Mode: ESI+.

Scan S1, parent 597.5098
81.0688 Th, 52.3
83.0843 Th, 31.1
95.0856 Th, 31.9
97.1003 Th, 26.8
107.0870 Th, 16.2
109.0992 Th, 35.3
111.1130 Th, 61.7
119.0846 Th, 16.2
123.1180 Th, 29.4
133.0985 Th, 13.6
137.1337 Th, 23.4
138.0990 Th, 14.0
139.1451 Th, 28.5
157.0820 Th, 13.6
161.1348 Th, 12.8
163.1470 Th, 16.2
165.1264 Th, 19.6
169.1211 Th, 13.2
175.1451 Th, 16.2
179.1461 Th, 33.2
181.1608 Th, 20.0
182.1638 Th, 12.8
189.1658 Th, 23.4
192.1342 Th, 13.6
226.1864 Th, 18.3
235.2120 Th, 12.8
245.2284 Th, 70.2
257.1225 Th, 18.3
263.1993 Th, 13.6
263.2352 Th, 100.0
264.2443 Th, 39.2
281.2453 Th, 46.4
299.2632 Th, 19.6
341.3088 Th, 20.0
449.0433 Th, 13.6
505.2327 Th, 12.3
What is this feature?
Tentative composition C36H69O6+. Observed at 5.1 min.

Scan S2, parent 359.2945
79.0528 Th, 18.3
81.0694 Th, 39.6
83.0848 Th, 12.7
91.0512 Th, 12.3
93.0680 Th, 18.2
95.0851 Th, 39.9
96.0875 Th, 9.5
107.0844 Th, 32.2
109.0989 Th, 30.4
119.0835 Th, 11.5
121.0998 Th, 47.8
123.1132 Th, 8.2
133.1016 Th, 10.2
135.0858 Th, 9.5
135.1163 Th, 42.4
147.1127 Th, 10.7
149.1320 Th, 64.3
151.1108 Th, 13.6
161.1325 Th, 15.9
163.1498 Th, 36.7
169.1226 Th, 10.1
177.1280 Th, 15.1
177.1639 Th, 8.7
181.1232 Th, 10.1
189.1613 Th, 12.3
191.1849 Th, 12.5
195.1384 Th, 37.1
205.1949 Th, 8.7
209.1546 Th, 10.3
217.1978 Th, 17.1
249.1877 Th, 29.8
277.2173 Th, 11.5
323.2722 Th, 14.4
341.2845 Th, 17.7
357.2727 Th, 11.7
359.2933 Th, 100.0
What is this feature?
The ion is C24H39O2+. This scan alone may not settle the call. Observed at 5.1 min.

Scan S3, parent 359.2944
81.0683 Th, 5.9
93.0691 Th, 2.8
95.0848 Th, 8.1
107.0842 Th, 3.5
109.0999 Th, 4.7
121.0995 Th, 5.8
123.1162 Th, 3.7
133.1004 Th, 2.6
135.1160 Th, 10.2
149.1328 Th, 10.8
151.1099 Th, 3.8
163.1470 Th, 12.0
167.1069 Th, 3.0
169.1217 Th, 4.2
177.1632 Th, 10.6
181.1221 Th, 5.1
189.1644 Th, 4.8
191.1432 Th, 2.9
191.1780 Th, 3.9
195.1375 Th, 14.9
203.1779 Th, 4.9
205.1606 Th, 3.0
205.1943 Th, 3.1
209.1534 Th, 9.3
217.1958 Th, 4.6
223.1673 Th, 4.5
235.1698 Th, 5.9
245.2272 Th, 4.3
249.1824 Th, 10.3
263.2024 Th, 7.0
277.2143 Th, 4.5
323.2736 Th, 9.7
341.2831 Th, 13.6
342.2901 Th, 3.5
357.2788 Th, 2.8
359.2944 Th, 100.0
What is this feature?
Tentatively Lithocholic acid, CC(CCC(=O)O)C1CCC2C3CCC4CC(O)CCC4(C)C3CCC12C (C24H40O3, [M+H-H2O]+). Likely class: Steroids and steroid derivatives. Confidence 0.52. Observed at 5.1 min.
Candidates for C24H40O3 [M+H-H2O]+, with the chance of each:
- Lithocholic acid, CC(CCC(=O)O)C1CCC2C3CCC4CC(O)CCC4(C)C3CCC12C 0.52
- CC(CCC(=O)O)C1CCC2C3CCC4(O)CCCCC4(C)C3CCC12C 0.04
- CC(CCC(=O)O)C1CCC2C3CCC4CCCC(O)C4(C)C3CCC12C 0.04
- not listed 0.40
Annotated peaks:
- 93.0691 C7H9+
- 95.0848 C7H11+
- 107.0842 C8H11+
- 109.0999 C8H13+
- 123.1162 C9H15+
- 133.1004 C10H13+
- 135.1160 C10H15+
- 149.1328 C11H17+
- 163.1470 C12H19+
- 167.1069 C10H15O2+
- 169.1217 C10H17O2+
- 177.1632 C13H21+
- 181.1221 C11H17O2+
- 191.1432 C13H19O+
- 191.1780 C14H23+
- 195.1375 C12H19O2+
- 203.1779 C15H23+
- 205.1943 C15H25+
- 209.1534 C13H21O2+
- 277.2143 C18H29O2+ (C6H10 lost)
- 341.2831 C24H37O+ (H2O lost)
- 342.2901 C24H38O+•
- 359.2944 C24H39O2+ precursor

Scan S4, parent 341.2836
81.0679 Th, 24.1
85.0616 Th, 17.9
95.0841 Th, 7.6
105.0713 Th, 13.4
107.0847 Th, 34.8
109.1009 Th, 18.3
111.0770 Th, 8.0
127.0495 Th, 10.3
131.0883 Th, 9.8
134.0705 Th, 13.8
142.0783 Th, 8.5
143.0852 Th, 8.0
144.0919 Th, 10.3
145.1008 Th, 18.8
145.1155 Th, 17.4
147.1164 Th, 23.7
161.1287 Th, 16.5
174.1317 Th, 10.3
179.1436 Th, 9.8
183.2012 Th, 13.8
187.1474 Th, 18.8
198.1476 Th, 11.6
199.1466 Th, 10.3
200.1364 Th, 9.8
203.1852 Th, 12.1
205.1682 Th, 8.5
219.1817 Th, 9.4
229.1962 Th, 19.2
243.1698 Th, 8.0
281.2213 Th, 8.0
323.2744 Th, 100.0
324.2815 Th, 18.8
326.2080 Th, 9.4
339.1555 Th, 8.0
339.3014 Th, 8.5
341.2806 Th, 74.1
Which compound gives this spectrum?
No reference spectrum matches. No confident formula. Fragments with one fitting formula: 147.1164 C11H15+, 145.1008 C11H13+, 143.0852 C11H11+, 134.0705 C7H8N3+, 127.0495 C5H7N2O2+, 109.1009 C8H13+, 107.0847 C8H11+. Observed at 5.1 min.

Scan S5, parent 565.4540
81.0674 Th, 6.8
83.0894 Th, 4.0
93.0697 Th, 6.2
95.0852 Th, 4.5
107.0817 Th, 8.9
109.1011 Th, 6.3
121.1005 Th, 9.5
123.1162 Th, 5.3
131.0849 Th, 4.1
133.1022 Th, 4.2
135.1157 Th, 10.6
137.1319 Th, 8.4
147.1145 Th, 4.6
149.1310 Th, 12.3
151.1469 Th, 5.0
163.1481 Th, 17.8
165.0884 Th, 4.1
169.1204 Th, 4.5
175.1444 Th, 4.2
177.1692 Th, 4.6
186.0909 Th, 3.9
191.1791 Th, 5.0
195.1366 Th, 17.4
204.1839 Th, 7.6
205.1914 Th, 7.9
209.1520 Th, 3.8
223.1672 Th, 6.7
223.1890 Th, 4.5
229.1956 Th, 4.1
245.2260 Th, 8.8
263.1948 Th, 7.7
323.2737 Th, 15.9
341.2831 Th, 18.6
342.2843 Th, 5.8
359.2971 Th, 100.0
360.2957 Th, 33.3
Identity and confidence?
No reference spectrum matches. No confident formula. Fragments with one fitting formula: 163.1481 C12H19+, 137.1319 C10H17+, 135.1157 C10H15+, 123.1162 C9H15+, 121.1005 C9H13+, 109.1011 C8H13+, 107.0817 C3H11N2O2+, 93.0697 C7H9+. Observed at 5.1 min.

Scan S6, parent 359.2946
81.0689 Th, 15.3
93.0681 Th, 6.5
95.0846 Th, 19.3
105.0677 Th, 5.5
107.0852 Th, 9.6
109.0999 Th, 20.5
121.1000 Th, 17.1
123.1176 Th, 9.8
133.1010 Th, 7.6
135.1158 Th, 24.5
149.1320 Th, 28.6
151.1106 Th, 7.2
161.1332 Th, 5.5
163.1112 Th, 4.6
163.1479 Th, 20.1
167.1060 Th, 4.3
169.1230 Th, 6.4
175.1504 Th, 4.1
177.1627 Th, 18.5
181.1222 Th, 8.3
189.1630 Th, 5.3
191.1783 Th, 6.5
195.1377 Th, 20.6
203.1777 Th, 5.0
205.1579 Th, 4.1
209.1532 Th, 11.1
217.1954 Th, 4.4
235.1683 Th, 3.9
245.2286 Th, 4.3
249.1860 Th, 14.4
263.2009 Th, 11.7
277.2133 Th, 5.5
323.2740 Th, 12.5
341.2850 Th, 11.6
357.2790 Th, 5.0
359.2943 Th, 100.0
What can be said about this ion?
Tentatively Lithocholic acid, CC(CCC(=O)O)C1CCC2C3CCC4CC(O)CCC4(C)C3CCC12C (C24H40O3, [M+H-H2O]+). Likely class: Steroids and steroid derivatives. Confidence 0.59. Observed at 5.1 min.
Candidates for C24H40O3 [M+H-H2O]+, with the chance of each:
- Lithocholic acid, CC(CCC(=O)O)C1CCC2C3CCC4CC(O)CCC4(C)C3CCC12C 0.59
- CC(CCC(=O)O)C1CCC2C3CCC4CCCC(O)C4(C)C3CCC12C 0.04
- 7alpha-Hydroxy-5beta-cholan-24-oic Acid, CC(CCC(=O)O)C1CCC2C3C(O)CC4CCCCC4(C)C3CCC12C 0.03
- not listed 0.34
Annotated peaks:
- 81.0689 C6H9+
- 95.0846 C7H11+
- 107.0852 C8H11+
- 109.0999 C8H13+
- 121.1000 C9H13+
- 133.1010 C10H13+
- 135.1158 C10H15+
- 149.1320 C11H17+
- 151.1106 C10H15O+
- 163.1112 C11H15O+
- 163.1479 C12H19+
- 167.1060 C10H15O2+
- 177.1627 C13H21+
- 181.1222 C11H17O2+
- 189.1630 C14H21+
- 191.1783 C14H23+
- 195.1377 C12H19O2+
- 203.1777 C15H23+
- 205.1579 C14H21O+
- 209.1532 C13H21O2+
- 235.1683 C15H23O2+
- 359.2943 C24H39O2+ precursor

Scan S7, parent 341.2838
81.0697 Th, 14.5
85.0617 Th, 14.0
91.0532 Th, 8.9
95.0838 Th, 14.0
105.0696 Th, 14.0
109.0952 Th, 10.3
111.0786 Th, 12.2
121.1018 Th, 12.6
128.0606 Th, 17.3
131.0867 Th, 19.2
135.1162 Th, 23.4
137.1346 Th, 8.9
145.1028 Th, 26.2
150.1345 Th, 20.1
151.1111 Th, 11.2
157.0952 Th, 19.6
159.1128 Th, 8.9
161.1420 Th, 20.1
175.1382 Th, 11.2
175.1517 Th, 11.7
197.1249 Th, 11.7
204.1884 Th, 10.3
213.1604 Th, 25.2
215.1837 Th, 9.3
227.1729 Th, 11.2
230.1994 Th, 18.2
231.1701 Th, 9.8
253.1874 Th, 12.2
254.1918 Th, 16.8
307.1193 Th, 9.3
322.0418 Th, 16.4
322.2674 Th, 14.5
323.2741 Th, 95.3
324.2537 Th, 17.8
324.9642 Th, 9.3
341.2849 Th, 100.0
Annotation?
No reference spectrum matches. No confident formula. Fragments with one fitting formula: 151.1111 C10H15O+, 135.1162 C10H15+, 105.0696 C8H9+, 81.0697 C6H9+. Observed at 5.1 min.

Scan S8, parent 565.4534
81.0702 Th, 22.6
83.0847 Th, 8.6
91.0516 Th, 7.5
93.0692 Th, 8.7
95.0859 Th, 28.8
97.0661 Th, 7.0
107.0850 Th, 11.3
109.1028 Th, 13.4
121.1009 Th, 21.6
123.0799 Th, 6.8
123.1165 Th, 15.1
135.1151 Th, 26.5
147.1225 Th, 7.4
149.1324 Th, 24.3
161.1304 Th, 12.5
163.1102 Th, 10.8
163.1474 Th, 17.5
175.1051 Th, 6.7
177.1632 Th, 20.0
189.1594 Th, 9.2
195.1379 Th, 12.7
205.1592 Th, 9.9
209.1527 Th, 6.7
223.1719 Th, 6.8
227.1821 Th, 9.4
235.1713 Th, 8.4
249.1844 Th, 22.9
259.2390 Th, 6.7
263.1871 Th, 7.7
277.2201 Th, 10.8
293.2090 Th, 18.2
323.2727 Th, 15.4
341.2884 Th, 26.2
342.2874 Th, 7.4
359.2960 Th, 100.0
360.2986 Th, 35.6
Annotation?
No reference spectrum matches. No confident formula. Fragments with one fitting formula: 163.1474 C12H19+, 149.1324 C11H17+, 123.1165 C9H15+, 123.0799 C8H11O+, 121.1009 C9H13+, 107.0850 C8H11+, 93.0692 C7H9+, 83.0847 C6H11+, 81.0702 C6H9+. Observed at 5.1 min.

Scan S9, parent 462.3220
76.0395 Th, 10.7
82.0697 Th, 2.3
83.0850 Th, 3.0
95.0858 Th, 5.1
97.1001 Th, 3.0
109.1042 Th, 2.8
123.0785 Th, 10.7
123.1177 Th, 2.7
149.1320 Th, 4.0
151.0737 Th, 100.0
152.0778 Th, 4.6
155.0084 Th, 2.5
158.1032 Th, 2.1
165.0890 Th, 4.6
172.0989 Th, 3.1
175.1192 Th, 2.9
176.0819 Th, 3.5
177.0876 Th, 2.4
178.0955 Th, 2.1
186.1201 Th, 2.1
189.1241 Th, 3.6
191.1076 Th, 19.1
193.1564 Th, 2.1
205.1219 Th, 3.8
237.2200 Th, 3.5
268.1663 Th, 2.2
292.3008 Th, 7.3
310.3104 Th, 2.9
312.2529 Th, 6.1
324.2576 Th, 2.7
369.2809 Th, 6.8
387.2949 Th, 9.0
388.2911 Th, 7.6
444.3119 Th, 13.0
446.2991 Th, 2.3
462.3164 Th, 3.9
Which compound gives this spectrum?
The ion is C27H44NO5+. This scan alone may not settle the call. Much of the strong signal is not assigned to this ion. Observed at 5.1 min.

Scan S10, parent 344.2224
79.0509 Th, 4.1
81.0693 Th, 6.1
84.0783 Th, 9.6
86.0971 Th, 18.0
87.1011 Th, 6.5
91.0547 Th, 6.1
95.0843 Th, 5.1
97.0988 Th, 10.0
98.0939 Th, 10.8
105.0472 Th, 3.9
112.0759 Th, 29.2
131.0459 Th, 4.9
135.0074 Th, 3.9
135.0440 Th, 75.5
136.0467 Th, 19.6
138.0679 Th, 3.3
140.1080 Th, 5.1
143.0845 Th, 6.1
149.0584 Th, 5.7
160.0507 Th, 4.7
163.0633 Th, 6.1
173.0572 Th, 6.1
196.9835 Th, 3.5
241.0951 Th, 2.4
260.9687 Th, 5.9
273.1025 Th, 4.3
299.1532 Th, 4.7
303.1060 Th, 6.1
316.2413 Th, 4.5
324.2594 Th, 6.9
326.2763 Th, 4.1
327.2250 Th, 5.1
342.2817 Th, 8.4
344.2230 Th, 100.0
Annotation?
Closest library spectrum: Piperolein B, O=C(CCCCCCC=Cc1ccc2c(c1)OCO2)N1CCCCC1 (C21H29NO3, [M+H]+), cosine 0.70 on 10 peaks; too weak to name it. Tentative formulas, best first: C21H30NO3+ (score 0.29, explains 29%). Fragments with one fitting formula: 143.0845 C11H11+, 112.0759 C6H10NO+, 81.0693 C6H9+. Observed at 5.1 min.

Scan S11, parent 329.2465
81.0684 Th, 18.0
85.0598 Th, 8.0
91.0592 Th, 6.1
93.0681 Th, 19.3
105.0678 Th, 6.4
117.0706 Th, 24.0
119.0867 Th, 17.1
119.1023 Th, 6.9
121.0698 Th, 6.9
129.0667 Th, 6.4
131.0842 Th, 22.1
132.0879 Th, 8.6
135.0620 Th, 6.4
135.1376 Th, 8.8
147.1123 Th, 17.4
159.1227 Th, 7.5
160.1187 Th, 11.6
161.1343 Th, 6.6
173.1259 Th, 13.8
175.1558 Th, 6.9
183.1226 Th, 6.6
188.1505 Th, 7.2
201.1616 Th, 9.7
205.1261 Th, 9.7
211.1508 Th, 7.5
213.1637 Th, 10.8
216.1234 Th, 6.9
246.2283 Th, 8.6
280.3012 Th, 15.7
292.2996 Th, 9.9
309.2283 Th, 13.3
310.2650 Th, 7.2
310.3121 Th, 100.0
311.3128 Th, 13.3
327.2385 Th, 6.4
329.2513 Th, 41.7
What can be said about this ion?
Tentative composition C22H33O2+. This scan alone may not settle the call. Much of the strong signal is not assigned to this ion. Observed at 5.2 min.

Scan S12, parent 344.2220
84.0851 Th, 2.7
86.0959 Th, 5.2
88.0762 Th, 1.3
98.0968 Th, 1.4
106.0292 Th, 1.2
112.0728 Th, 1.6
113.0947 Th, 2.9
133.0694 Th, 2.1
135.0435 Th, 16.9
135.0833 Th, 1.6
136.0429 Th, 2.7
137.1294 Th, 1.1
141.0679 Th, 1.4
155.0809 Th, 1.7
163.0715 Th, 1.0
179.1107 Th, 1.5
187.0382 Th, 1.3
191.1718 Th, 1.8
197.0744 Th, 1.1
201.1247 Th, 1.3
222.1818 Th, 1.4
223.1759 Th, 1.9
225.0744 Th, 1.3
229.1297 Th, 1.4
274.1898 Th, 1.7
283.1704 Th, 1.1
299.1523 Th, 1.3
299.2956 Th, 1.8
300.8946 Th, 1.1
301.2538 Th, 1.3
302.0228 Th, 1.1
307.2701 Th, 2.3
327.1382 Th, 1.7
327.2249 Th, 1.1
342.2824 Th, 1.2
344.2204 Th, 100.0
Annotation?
Tentatively Piperolein B, O=C(CCCCCCC=Cc1ccc2c(c1)OCO2)N1CCCCC1 or a related isomer (C21H29NO3, [M+H]+). Observed at 5.2 min.

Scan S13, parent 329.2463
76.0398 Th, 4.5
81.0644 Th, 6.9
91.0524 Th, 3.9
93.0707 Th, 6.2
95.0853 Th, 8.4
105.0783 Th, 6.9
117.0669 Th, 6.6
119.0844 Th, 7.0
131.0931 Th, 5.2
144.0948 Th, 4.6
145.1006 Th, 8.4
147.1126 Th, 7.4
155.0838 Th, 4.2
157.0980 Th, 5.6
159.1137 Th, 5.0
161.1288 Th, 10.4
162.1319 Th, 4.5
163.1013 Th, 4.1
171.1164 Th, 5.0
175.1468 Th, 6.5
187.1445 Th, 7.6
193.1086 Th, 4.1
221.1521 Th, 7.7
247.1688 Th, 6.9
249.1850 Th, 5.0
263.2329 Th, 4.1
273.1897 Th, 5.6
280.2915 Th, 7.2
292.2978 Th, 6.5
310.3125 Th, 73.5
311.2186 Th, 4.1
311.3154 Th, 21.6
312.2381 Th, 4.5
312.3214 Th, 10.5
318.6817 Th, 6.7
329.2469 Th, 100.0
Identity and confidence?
Tentative composition C22H33O2+. This scan alone may not settle the call. Observed at 5.2 min.

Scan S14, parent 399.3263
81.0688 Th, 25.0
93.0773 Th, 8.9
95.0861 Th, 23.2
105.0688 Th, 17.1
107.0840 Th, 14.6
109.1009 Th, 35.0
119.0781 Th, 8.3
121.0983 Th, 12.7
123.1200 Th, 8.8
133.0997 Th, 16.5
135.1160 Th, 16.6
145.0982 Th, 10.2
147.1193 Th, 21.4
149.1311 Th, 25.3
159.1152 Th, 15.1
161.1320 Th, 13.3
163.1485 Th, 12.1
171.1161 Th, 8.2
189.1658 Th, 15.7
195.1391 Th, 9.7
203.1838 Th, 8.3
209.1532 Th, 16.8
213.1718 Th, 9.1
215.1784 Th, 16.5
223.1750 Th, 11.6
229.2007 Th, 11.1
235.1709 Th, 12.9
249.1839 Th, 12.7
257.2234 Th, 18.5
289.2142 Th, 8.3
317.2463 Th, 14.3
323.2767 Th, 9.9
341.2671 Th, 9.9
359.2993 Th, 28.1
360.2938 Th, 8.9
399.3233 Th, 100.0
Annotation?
The ion is C27H43O2+. Observed at 5.2 min.

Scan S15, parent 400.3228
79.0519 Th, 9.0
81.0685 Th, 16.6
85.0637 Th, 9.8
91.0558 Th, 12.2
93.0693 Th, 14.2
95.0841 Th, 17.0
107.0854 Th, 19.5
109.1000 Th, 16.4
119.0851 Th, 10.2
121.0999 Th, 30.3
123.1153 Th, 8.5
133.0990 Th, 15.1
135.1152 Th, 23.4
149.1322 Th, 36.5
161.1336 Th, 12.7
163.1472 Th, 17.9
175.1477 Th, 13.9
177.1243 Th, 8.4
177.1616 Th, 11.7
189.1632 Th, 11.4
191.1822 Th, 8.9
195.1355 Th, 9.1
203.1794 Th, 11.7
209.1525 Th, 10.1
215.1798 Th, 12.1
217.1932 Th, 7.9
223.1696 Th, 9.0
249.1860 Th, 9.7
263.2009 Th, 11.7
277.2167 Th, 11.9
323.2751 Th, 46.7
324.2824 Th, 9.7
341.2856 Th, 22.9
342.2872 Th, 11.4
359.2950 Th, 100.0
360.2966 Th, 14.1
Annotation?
Tentative composition C26H42NO2+. This scan alone may not settle the call. Observed at 5.2 min.

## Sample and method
Species: Homo sapiens
Instrument: maXis
Study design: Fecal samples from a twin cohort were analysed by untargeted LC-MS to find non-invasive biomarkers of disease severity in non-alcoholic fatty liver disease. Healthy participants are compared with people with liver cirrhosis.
This injection: extract: methanol-water (1:1); material: feces; method: reverse phase C18, ESI positive, maXis II; clinical group: healthy
Study: twin study
